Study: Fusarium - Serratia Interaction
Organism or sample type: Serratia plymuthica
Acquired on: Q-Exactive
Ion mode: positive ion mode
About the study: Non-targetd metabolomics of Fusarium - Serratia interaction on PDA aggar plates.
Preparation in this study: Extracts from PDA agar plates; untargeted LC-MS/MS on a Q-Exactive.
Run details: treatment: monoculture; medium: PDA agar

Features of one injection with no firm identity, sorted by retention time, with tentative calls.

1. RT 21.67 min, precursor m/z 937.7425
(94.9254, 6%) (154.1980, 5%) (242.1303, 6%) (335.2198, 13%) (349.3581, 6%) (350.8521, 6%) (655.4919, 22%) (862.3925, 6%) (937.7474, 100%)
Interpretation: Best ion formula, uncertain: C57H100NaO8+.

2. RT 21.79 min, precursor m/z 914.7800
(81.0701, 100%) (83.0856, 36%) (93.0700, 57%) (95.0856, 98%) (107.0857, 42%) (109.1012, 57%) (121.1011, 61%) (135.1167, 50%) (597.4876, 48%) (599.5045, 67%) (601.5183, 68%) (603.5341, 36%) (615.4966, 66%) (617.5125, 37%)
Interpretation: C57H104NO7+; most likely C57H100O7 as [M+NH4]+. No structure assigned. Class: Glycerolipids. (p = 0.94).
Annotated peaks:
81.0701 = C6H9+
83.0856 = C6H11+
93.0700 = C7H9+
95.0856 = C7H11+
107.0857 = C8H11+
109.1012 = C8H13+
121.1011 = C9H13+
135.1167 = C10H15+
597.4876 = C39H65O4+
599.5045 = C39H67O4+
601.5183 = C39H69O4+
603.5341 = C39H71O4+
615.4966 = C39H67O5+
617.5125 = C39H69O5+

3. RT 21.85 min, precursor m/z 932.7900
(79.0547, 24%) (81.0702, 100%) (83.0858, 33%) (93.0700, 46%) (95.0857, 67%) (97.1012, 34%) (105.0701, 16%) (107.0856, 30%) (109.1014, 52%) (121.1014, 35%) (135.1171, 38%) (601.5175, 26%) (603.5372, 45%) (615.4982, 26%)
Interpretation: Best ion formula, uncertain: C57H106NO8+.
Annotated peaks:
79.0547 = C6H7+
81.0702 = C6H9+
83.0858 = C6H11+
93.0700 = C7H9+
95.0857 = C7H11+
97.1012 = C7H13+
105.0701 = C8H9+
107.0856 = C8H11+
109.1014 = C8H13+
121.1014 = C9H13+
135.1171 = C10H15+
601.5175 = C39H69O4+
603.5372 = C39H71O4+
615.4982 = C39H67O5+

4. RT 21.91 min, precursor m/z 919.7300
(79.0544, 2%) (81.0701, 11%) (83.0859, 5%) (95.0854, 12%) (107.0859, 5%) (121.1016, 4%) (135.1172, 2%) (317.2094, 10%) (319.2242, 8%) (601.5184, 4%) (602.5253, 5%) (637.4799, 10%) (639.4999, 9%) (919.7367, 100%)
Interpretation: Best ion formula, uncertain: C57H100NaO7+.
Annotated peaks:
79.0544 = C6H7+
81.0701 = C6H9+
83.0859 = C6H11+
95.0854 = C7H11+
107.0859 = C8H11+
121.1016 = C9H13+
135.1172 = C10H15+
317.2094 = C18H30NaO3+
319.2242 = C18H32NaO3+
637.4799 = C39H66NaO5+
919.7367 = C57H100NaO7+ precursor

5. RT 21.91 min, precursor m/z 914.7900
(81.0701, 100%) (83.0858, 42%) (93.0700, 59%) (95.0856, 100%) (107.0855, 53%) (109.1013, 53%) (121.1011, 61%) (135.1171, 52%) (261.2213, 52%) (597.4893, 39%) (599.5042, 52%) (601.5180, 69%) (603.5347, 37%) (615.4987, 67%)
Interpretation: By mass alone: 135.1171 C10H15+, 121.1011 C9H13+, 109.1013 C8H13+, 107.0855 C8H11+, 95.0856 C7H11+, 93.0700 C7H9+, 83.0858 C6H11+, 81.0701 C6H9+.

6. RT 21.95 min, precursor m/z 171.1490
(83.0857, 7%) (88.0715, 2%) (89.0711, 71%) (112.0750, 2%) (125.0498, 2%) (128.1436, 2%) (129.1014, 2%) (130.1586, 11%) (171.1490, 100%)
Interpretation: C9H19N2O+; most likely C9H18N2O as [M+H]+. No structure assigned. (p = 0.86).
Annotated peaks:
83.0857 = C6H11+
89.0711 = C3H9N2O+
171.1490 = C9H19N2O+ precursor

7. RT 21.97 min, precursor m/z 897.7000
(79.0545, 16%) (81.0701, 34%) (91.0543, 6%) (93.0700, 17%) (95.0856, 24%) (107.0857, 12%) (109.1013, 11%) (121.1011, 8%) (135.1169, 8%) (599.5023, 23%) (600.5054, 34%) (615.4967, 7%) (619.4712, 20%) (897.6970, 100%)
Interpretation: C57H94NaO6+; most likely C57H94O6 as [M+Na]+. No structure assigned. (p = 0.81).
Annotated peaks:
79.0545 = C6H7+
81.0701 = C6H9+
91.0543 = C7H7+
93.0700 = C7H9+
95.0856 = C7H11+
107.0857 = C8H11+
109.1013 = C8H13+
121.1011 = C9H13+
135.1169 = C10H15+
897.6970 = C57H94NaO6+ precursor

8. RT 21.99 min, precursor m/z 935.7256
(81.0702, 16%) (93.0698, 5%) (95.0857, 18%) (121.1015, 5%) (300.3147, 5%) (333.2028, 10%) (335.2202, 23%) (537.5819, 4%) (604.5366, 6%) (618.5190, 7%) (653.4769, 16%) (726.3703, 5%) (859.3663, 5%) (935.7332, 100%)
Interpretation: Best ion formula, uncertain: C57H98NaO8+. The selected precursor is its M+2 isotope peak. (p = 0.50)

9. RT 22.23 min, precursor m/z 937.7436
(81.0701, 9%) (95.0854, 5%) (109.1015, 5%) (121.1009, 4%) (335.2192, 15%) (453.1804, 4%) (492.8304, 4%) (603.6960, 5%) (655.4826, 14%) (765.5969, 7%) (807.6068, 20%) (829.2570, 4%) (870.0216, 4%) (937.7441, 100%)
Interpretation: Ion formula C57H102NaO8+; adduct and structure open. A better scan would help confirm this.

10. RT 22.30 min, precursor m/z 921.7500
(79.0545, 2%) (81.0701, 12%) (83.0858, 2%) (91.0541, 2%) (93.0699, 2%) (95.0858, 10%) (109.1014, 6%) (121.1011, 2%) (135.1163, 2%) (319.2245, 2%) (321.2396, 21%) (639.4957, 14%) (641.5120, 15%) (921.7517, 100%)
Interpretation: Best ion formula, uncertain: C57H102NaO7+.
Annotated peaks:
79.0545 = C6H7+
81.0701 = C6H9+
83.0858 = C6H11+
91.0541 = C7H7+
93.0699 = C7H9+
95.0858 = C7H11+
109.1014 = C8H13+
121.1011 = C9H13+
135.1163 = C10H15+
319.2245 = C18H32NaO3+
321.2396 = C18H34NaO3+
921.7517 = C57H102NaO7+ precursor

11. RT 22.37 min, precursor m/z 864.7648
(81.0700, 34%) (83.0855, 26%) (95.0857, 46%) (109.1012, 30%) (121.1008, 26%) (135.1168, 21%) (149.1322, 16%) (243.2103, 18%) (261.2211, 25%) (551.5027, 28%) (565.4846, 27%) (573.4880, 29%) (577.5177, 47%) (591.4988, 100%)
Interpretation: Best ion formula, uncertain: C53H102NO7+.
Annotated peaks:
81.0700 = C6H9+
83.0855 = C6H11+
95.0857 = C7H11+
109.1012 = C8H13+
121.1008 = C9H13+
135.1168 = C10H15+
149.1322 = C11H17+
243.2103 = C18H27+
261.2211 = C18H29O+
551.5027 = C35H67O4+
565.4846 = C35H65O5+
577.5177 = C37H69O4+
591.4988 = C37H67O5+

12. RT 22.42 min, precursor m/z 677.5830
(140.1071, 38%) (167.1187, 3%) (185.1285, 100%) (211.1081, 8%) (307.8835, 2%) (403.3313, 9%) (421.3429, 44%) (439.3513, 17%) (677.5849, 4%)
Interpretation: Best ion formula, uncertain: C41H77N2O5+. Another ion of the same compound would help confirm this. (p = 0.64).
Annotated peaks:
140.1071 = C8H14NO+
185.1285 = C9H17N2O2+
211.1081 = C10H15N2O3+
403.3313 = C25H43N2O2+
421.3429 = C25H45N2O3+
439.3513 = C25H47N2O4+
677.5849 = C41H77N2O5+ precursor

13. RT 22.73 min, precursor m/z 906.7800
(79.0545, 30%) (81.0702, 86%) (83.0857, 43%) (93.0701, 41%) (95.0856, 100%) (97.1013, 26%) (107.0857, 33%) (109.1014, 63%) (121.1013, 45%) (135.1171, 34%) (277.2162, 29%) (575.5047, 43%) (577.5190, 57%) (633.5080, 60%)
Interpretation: Best ion formula, uncertain: C55H104NO8+. (p = 0.54).
Annotated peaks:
79.0545 = C6H7+
81.0702 = C6H9+
83.0857 = C6H11+
93.0701 = C7H9+
95.0856 = C7H11+
97.1013 = C7H13+
107.0857 = C8H11+
109.1014 = C8H13+
121.1013 = C9H13+
135.1171 = C10H15+
277.2162 = C18H29O2+
575.5047 = C37H67O4+
577.5190 = C37H69O4+
633.5080 = C39H69O6+

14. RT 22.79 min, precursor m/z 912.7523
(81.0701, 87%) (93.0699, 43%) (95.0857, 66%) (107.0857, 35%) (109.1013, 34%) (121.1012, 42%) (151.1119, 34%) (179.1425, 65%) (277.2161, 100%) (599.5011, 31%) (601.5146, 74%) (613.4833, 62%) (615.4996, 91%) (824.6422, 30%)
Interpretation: By mass alone: 151.1119 C10H15O+, 121.1012 C9H13+, 109.1013 C8H13+, 107.0857 C8H11+, 95.0857 C7H11+, 93.0699 C7H9+, 81.0701 C6H9+.

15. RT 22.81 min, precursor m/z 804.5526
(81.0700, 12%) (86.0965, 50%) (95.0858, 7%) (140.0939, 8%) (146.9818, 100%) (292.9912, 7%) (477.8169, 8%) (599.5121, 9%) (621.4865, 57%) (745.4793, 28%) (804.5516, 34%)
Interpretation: A weak lead: PC 36:4, C44H80NO8P, [M+Na]+. (p = 0.58).
Annotated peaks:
81.0700 = C6H9+
86.0965 = C5H12N+
95.0858 = C7H11+
146.9818 = C2H5NaO4P+
745.4793 = C41H71NaO8P+
804.5516 = C44H80NNaO8P+ precursor

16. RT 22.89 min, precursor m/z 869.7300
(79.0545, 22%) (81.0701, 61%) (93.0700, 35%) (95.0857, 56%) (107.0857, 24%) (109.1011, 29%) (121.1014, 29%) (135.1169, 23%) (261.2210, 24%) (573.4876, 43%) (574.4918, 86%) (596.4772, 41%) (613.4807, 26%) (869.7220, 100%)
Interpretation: By mass alone: 135.1169 C10H15+, 121.1014 C9H13+, 109.1011 C8H13+, 107.0857 C8H11+, 95.0857 C7H11+, 93.0700 C7H9+, 81.0701 C6H9+, 79.0545 C6H7+.

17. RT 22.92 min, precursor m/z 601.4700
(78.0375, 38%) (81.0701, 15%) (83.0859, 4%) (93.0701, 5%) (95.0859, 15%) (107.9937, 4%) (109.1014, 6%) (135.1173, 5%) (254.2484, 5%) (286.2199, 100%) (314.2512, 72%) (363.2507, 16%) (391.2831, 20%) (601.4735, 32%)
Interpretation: By mass alone: 135.1173 C10H15+, 109.1014 C8H13+, 95.0859 C7H11+, 81.0701 C6H9+.

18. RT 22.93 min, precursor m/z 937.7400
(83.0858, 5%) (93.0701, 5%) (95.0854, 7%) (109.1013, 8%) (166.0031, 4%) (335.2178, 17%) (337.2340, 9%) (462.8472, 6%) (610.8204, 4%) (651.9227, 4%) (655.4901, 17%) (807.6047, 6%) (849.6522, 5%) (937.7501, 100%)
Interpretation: Best ion formula, uncertain: C57H100NaO8+. The selected precursor is its M+2 isotope peak. (p = 0.73)

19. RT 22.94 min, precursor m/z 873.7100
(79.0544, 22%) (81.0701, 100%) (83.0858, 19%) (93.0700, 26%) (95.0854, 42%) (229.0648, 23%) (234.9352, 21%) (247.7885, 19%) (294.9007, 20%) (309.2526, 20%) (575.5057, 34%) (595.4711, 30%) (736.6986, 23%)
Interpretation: By mass alone: 95.0854 C7H11+, 93.0700 C7H9+, 83.0858 C6H11+, 81.0701 C6H9+, 79.0544 C6H7+.

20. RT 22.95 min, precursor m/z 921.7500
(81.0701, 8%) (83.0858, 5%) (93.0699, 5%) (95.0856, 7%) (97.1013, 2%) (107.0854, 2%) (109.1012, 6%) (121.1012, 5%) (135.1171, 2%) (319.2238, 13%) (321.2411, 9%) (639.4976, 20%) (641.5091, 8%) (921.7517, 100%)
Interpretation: Best ion formula, uncertain: C57H102NaO7+.
Annotated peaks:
81.0701 = C6H9+
83.0858 = C6H11+
93.0699 = C7H9+
95.0856 = C7H11+
97.1013 = C7H13+
107.0854 = C8H11+
109.1012 = C8H13+
121.1012 = C9H13+
135.1171 = C10H15+
319.2238 = C18H32NaO3+
641.5091 = C39H70NaO5+
921.7517 = C57H102NaO7+ precursor
